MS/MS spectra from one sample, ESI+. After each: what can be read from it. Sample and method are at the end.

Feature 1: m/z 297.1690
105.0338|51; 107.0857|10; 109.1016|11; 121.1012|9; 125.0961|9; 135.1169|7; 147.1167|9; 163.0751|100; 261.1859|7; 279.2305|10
Small ions: 147.1167 C11H15+, 135.1169 C10H15+, 125.0961 C8H13O+, 109.1016 C8H13+, 107.0857 C8H11+. Eluted at 4.0 min.

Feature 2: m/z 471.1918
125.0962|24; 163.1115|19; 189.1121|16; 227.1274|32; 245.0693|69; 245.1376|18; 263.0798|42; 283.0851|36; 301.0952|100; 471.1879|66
Small ions: 163.1115 C11H15O+, 125.0962 C8H13O+. Eluted at 3.9 min.

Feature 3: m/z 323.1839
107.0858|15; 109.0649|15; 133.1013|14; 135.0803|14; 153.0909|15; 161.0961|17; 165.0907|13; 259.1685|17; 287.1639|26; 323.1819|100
Small ions: 135.0803 C9H11O+, 133.1013 C10H13+, 109.0649 C7H9O+, 107.0858 C8H11+. Eluted at 4.0 min.

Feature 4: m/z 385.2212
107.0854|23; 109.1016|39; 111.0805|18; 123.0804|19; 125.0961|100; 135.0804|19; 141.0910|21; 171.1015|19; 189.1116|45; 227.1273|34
Small ions: 171.1015 C9H15O3+, 141.0910 C8H13O2+, 135.0804 C9H11O+, 125.0961 C8H13O+, 123.0804 C8H11O+, 111.0805 C7H11O+, 109.1016 C8H13+, 107.0854 C8H11+. Eluted at 4.0 min.

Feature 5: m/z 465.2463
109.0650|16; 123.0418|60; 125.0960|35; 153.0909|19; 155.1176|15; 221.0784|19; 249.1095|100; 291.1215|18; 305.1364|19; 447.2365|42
Small ions: 155.1176 C8H15N2O+, 153.0909 C9H13O2+, 125.0960 C8H13O+, 109.0650 C7H9O+. Eluted at 3.9 min.

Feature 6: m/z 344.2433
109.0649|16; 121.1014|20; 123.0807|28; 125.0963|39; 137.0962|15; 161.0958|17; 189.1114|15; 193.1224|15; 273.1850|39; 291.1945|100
Small ions: 137.0962 C9H13O+, 125.0963 C8H13O+, 123.0807 C8H11O+, 109.0649 C7H9O+. Eluted at 4.1 min.

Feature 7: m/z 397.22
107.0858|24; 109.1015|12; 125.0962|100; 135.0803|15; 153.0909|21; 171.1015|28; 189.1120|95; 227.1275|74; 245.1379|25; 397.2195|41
Small ions: 171.1015 C9H15O3+, 153.0909 C9H13O2+, 135.0803 C9H11O+, 125.0962 C8H13O+, 109.1015 C8H13+, 107.0858 C8H11+. Eluted at 3.9 min.

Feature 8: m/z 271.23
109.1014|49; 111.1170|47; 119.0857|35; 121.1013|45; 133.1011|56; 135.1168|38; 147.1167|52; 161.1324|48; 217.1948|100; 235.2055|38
Unassigned. Eluted at 4.0 min.

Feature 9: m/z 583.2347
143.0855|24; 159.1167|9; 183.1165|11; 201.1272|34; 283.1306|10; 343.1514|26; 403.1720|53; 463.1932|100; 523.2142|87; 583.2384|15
Small ions: 159.1167 C12H15+, 143.0855 C11H11+. Eluted at 4.1 min.

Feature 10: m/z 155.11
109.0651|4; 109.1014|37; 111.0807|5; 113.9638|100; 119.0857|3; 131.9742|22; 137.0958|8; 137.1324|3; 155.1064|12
No annotation. Eluted at 4.1 min.

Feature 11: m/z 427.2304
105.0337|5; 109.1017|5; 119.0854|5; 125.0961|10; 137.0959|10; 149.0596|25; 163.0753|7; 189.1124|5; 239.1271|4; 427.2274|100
Small ions: 137.0959 C9H13O+, 125.0961 C8H13O+, 119.0854 C9H11+. Eluted at 4.1 min.

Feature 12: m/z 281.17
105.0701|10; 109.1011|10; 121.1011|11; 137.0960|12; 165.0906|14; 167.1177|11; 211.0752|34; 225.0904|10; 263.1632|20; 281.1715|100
Small ions: 167.1177 C9H15N2O+, 137.0960 C9H13O+, 109.1011 C8H13+, 105.0701 C8H9+. Eluted at 4.0 min.

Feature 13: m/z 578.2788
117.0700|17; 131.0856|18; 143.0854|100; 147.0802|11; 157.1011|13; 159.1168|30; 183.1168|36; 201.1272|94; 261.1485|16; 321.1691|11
Small ions: 159.1168 C12H15+, 157.1011 C12H13+, 143.0854 C11H11+, 131.0856 C10H11+, 117.0700 C9H9+. Eluted at 4.1 min.

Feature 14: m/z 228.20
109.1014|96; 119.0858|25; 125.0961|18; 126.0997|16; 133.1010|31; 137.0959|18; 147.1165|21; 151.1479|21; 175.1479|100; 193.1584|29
Unknown. Eluted at 4.0 min.

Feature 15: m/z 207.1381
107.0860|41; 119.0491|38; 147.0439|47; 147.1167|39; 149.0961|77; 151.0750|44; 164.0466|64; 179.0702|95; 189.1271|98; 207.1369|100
Small ions: 149.0961 C10H13O+, 147.1167 C11H15+, 107.0860 C8H11+. Eluted at 3.9 min.

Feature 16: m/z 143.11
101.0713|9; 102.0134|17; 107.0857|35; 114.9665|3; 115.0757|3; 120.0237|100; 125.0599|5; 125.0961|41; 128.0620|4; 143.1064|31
Unassigned. Eluted at 4.0 min.

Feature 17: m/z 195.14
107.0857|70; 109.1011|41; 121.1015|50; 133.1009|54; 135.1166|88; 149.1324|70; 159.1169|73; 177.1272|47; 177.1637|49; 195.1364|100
Small ions: 107.0857 C8H11+. Eluted at 4.0 min.

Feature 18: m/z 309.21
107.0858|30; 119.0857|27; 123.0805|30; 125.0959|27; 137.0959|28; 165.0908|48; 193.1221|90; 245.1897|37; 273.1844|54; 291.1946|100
Small ions: 119.0857 C9H11+, 107.0858 C8H11+. Eluted at 4.1 min.

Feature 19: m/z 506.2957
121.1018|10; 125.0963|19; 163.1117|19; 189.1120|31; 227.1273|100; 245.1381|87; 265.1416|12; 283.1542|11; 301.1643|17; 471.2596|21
Small ions: 163.1117 C11H15O+, 125.0963 C8H13O+. Eluted at 3.9 min.

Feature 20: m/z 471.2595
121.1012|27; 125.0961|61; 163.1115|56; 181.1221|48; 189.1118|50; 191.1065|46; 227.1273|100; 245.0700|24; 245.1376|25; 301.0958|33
Small ions: 163.1115 C11H15O+, 125.0961 C8H13O+. Eluted at 4.0 min.

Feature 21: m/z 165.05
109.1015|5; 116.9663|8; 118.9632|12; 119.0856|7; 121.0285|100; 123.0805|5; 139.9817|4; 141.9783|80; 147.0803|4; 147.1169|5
No annotation. Eluted at 4.1 min.

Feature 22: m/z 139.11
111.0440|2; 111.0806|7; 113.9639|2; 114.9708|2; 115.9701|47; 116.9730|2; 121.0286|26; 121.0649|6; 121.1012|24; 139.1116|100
Small ions: 111.0806 C7H11O+. Eluted at 4.0 min.

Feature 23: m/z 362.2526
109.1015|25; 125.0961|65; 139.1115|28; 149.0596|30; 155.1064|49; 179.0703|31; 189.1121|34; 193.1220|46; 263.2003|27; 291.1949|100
Small ions: 155.1064 C9H15O2+, 139.1115 C9H15O+, 125.0961 C8H13O+, 109.1015 C8H13+. Eluted at 4.0 min.

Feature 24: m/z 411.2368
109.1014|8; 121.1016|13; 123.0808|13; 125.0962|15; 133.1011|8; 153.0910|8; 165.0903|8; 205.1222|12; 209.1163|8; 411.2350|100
Small ions: 153.0910 C9H13O2+, 133.1011 C10H13+, 125.0962 C8H13O+, 123.0808 C8H11O+, 109.1014 C8H13+. Eluted at 4.1 min.

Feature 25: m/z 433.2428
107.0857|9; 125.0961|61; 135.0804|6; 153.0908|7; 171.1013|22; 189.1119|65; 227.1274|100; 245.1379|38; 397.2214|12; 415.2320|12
Likely magnesium adduct ion: MgC18H39N3O5S+. Estimated probability 0.54. Eluted at 4.0 min.

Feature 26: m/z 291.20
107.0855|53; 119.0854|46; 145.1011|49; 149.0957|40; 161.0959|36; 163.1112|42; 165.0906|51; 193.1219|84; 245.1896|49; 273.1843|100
No confident match or formula. Eluted at 4.0 min.

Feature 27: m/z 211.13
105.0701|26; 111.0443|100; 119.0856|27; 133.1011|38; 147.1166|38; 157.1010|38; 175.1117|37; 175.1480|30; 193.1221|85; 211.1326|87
Unassigned. Eluted at 3.9 min.

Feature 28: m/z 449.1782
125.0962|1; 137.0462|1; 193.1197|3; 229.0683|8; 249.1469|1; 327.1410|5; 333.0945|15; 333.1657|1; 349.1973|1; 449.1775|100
Small ions: 137.0462 C5H5N4O+, 125.0962 C8H13O+. Eluted at 4.1 min.

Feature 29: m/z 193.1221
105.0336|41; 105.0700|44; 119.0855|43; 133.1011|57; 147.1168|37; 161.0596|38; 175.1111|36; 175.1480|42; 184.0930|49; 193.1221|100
Small ions: 147.1168 C11H15+, 133.1011 C10H13+, 119.0855 C9H11+, 105.0700 C8H9+. Eluted at 4.0 min.

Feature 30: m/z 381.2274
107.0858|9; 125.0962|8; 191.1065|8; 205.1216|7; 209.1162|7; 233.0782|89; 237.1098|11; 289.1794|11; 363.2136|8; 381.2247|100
Small ions: 125.0962 C8H13O+, 107.0858 C8H11+. Eluted at 4.1 min.

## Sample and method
The study covers: Homo sapiens, Felis catus
Instrument: qExactive
Study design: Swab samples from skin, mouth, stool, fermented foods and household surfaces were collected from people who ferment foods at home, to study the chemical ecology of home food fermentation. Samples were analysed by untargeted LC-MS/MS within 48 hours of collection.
Extract: 70% methanol swab extract
Method: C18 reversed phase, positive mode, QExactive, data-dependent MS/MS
Study: Fermentation Festival Samples GNPS
Accession: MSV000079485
